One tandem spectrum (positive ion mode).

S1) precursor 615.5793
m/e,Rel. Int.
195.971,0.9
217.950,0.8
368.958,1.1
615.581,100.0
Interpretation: Likely inorganic or metal-containing ion. Estimated probability 0.80. RT 11.9 min.

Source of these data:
Mass spectrometer: maXis
Method: C18 RP-UHPLC, maXis Impact HD, ESI positive
Run type: blank
Dataset: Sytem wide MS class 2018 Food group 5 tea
Tags: tea, food, GFOP
